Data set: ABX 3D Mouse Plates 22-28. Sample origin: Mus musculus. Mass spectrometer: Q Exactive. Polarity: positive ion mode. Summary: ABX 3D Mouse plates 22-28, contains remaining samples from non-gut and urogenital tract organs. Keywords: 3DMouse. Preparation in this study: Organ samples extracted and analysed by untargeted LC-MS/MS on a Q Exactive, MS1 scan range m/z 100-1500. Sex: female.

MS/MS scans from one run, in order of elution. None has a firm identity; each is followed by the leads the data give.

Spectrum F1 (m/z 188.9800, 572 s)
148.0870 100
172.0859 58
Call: Reads as siloxane background ion. This scan alone may not settle the call. Estimated probability 0.92.

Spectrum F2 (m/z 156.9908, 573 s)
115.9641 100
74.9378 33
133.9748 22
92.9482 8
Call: Reads as inorganic or metal-containing ion. Estimated probability 0.80.

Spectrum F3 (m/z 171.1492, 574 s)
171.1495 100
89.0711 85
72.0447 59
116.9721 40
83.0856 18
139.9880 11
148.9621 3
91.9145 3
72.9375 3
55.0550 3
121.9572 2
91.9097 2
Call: Peaks explained: 89.0711 C3H9N2O+, 83.0856 C6H11+, 72.0447 C3H6NO+. [M+H]+ of C9H18N2O; best candidate, uncertain: 3-Cyclohexyl-1,1-dimethylurea, CN(C)C(=O)NC1CCCCC1. Estimated probability 0.57.
Structure candidates for C9H18N2O [M+H]+, most likely first: 0.57 3-Cyclohexyl-1,1-dimethylurea, CN(C)C(=O)NC1CCCCC1 | 0.43 not listed

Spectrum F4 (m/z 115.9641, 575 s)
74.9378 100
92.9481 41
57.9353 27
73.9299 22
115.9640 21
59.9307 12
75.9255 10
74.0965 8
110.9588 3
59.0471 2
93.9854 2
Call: Reads as inorganic or metal-containing ion. Estimated probability 0.80.

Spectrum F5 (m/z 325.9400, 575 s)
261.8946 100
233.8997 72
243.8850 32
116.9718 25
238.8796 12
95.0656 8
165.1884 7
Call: Reads as inorganic or metal-containing ion. Estimated probability 0.80.

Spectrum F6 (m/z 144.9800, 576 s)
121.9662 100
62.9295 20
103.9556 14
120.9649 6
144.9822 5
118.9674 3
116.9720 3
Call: Reads as inorganic or metal-containing ion. Estimated probability 0.80.

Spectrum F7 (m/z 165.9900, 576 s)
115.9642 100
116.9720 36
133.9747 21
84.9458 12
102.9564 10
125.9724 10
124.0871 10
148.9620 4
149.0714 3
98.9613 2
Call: Reads as inorganic or metal-containing ion. Estimated probability 0.80.

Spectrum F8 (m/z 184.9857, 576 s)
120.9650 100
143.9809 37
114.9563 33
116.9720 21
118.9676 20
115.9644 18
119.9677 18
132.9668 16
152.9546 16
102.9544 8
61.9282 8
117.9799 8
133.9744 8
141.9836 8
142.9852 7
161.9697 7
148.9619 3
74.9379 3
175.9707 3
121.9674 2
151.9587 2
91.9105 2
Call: Reads as inorganic or metal-containing ion. Estimated probability 0.80.
